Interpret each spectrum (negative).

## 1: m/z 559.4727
# Top (50-100%)
559.4728 [C36H63O4- (precursor)]
# Mid (4-15%)
62.1644	497.4728 [C35H61O- (loss of CH2O3)]	541.4622 [C36H61O3- (loss of H2O)]
Annotation: [M-H]- of C36H64O4; a weak lead is CCCCCCC1C=CC(CCCCCCCC(=O)O)C(C=CCCCCCCCC(=O)O)C1CCCCCC or something close to it.
Candidates for C36H64O4 [M-H]-, with the chance of each: CCCCCCC1C=CC(CCCCCCCC(=O)O)C(C=CCCCCCCCC(=O)O)C1CCCCCC (0.14); CCCCCC1C=CC(CCCCCCCCC(=O)O)C(C=CCCCCCCCCC(=O)O)C1CCCCC (0.12); CCCCCC=CCC1C(CCCCCC)C=CC(CCCCCCCC(=O)O)C1CCCCCCCC(=O)O (0.08); CCCCCCC1CC2C(C=CC(CCCCCCCC(=O)O)C2CCCCCCCC(=O)O)CC1CCCC (0.04); CCCCCC=CC1C(CCCCC)C=CC(CCCCCCCCC(=O)O)C1CCCCCCCCC(=O)O (0.03); none of these (0.59)

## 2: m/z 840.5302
# Top (50-100%)
255.2329 [C16H31O2-]	279.2329 [C18H31O2-]	327.2328 [C22H31O2-]	790.5381
# High (15-50%)
283.2431 [C21H31-]
# Mid (4-15%)
59.0139 [C2H3O2-]	78.9591	168.0431	224.0690	229.1960 [C17H25-]	480.3084	766.5377
# Low (0-4%)
175.0343	177.1643	196.2215	242.0804	262.7800	462.2971	677.1693
Annotation: Best ion formula, uncertain: C46H80ClNO8P-.

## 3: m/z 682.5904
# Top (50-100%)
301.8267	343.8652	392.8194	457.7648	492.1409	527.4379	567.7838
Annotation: Likely inorganic or metal-containing ion.

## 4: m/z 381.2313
# Top (50-100%)
381.2321 [C18H37O6S- (precursor)]
# Mid (4-15%)
96.9602 [HO4S-]
# Low (0-4%)
82.9179	238.8309	307.8054	335.3319	344.3014
Annotation: Best ion formula, uncertain: C18H37O6S-.

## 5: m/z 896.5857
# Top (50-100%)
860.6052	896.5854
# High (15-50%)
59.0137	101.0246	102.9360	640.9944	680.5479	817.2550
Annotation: Best ion formula, uncertain: C46H87ClNO13-.

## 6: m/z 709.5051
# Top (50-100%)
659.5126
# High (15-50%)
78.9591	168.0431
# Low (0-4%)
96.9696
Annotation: Best ion formula, uncertain: C37H75ClN2O6P-.

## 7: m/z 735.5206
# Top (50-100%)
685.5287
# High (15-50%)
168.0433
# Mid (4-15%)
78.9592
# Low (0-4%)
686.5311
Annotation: Likely formula C39H77N2O6P ([M+Cl]-, ion C39H77ClN2O6P-).

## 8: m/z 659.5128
# Top (50-100%)
659.5127 [C36H72N2O6P- (precursor)]
# High (15-50%)
78.9591 [O3P-]	168.0432 [C4H11NO4P-]
# Low (0-4%)
53.9563	155.0431	333.2284	419.2461	465.9435
Annotation: Likely formula C36H73N2O6P ([M-H]-, ion C36H72N2O6P-).

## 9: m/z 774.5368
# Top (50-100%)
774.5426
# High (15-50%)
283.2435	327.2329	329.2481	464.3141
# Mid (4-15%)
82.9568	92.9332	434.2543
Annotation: Likely the lipid PE O-40:8 (C45H76NO7P, [M-H]-). What was isolated is the M+2 isotope of that ion.

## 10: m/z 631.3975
# Top (50-100%)
631.3972 [C33H60O9P- (precursor)]
# Mid (4-15%)
78.9591 [O3P-]	219.1752 [C15H23O-]
# Low (0-4%)
50.9248	57.9630	110.1251	135.0971	145.8919	209.0952 [C8H18O4P-]	235.1100 [C10H20O4P-]	281.1232	397.2656	511.6910	545.2866
Annotation: Best ion formula, uncertain: C33H60O9P-.

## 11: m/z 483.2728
# Top (50-100%)
255.2331 [C16H31O2-]	483.2720 [C22H44O9P- (precursor)]
# High (15-50%)
152.9959 [C3H6O5P-]
# Low (0-4%)
266.3059	299.7941	300.3015
Annotation: A weak lead: LPG 16:0, C22H45O9P, [M-H]-.

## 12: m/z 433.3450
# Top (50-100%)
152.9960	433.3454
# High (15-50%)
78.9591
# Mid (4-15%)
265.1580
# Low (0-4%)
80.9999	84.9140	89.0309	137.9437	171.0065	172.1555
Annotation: Likely formula C24H51O4P ([M-H]-, ion C24H50O4P-).

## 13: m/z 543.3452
# Top (50-100%)
543.3460 [C29H52O7P- (precursor)]
# High (15-50%)
78.9592 [O3P-]
# Mid (4-15%)
209.0948 [C8H18O4P-]	219.1753 [C15H23O-]
# Low (0-4%)
53.9947	74.0466	83.0797	172.9326	235.1113 [C10H20O4P-]	323.1613	431.2189	457.2377 [C23H38O7P- (loss of C6H14)]	499.4892
Annotation: Best ion formula, uncertain: C29H52O7P-.
Candidates for C29H53O7P [M-H]-, with the chance of each: 2-[2-(2-phenoxynonadecoxy)ethoxy]ethyl dihydrogen phosphate, CCCCCCCCCCCCCCCCCC(COCCOCCOP(=O)(O)O)Oc1ccccc1 (0.14); CCCCCCCCCCCCCCCCCC(COCCOCCOc1ccccc1)OP(=O)(O)O (0.03); none of these (0.83)

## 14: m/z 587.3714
# Top (50-100%)
587.3719 [C31H56O8P- (precursor)]
# Mid (4-15%)
78.9591 [O3P-]	219.1754 [C15H23O-]
# Low (0-4%)
94.0425 [C6H6O-•]	112.9606	168.1531	195.1562	209.0942 [C8H18O4P-]	235.1108 [C10H20O4P-]	425.0511
Annotation: Best ion formula, uncertain: C31H56O8P-.

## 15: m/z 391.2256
# Top (50-100%)
255.2330 [C16H31O2-]
# High (15-50%)
391.2249 [C19H36O6P- (precursor)]
# Mid (4-15%)
93.9812	152.9959 [C3H6O5P-]	175.9069	199.9891
# Low (0-4%)
134.8701	223.0294
Annotation: Likely formula C19H37O6P ([M-H]-, ion C19H36O6P-).
Candidates for C19H37O6P [M-H]-, with the chance of each: CPA(16:0/0:0), CCCCCCCCCCCCCCCC(=O)OCC1COP(=O)(O)O1 (0.46); none of these (0.54)

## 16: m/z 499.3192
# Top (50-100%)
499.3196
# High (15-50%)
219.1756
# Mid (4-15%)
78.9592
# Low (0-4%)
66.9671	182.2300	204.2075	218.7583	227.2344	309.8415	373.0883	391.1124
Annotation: Tentative formulas, best first: C27H48O6P- (39% of fragment height).

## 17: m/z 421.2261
# Top (50-100%)
80.9653 [HO3S-]	421.2266 [C20H37O7S- (precursor)]
# High (15-50%)
164.9051
# Mid (4-15%)
96.9932 [C4HO3-]	123.0479 [C4H11O2S-]	152.9959	236.9632	255.2734	298.9564
Annotation: Tentatively Docusate, CCCCC(CC)COC(=O)CC(C(=O)OCC(CC)CCCC)S(=O)(=O)O (C20H38O7S, [M-H]-).
Candidates for C20H38O7S [M-H]-, with the chance of each: Docusate, CCCCC(CC)COC(=O)CC(C(=O)OCC(CC)CCCC)S(=O)(=O)O (0.61); 1,4-dioctoxy-1,4-dioxobutane-2-sulfonic acid, CCCCCCCCOC(=O)CC(C(=O)OCCCCCCCC)S(=O)(=O)O (0.08); none of these (0.31)

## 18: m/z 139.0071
# Top (50-100%)
96.9601 [HO4S- (loss of C3H6)]	139.0071 [C3H7O4S- (precursor)]
# Low (0-4%)
79.9573	94.9810	98.9559
Annotation: Likely formula C3H8O4S ([M-H]-, ion C3H7O4S-).
Candidates for C3H8O4S [M-H]-, with the chance of each: propan-2-yl hydrogen sulfate, CC(C)OS(=O)(=O)O (0.24); propyl hydrogen sulfate, CCCOS(=O)(=O)O (0.21); 2-hydroxypropane-1-sulfonic acid, CC(O)CS(=O)(=O)O (0.05); none of these (0.50)

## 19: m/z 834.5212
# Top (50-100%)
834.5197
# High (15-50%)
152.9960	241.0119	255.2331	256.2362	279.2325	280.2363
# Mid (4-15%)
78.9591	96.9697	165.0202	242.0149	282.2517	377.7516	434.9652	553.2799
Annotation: Lipid PI 34:2 (C43H79O13P, [M-H]-); chains and positions are not fixed. What was isolated is the M+1 isotope of that ion.

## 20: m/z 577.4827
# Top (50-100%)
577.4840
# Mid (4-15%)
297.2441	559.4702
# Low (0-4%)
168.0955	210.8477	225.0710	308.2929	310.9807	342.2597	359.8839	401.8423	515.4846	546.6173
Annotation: Best ion formula, uncertain: C36H65O5-.

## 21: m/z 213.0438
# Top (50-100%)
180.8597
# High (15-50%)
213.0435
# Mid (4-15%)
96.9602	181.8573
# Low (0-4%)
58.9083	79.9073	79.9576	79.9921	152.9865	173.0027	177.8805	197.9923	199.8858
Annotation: Likely inorganic or metal-containing ion.

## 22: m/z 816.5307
# Top (50-100%)
303.2329 [C20H31O2-]	766.5380
# High (15-50%)
255.2329 [C16H31O2-]
# Mid (4-15%)
168.0432	259.2430 [C19H31-]	480.3094
# Low (0-4%)
78.9591	205.1961	224.0694	279.2328	462.2989	742.5953
Annotation: Likely the lipid PC 36:4 (C44H80NO8P, [M+Cl]-).
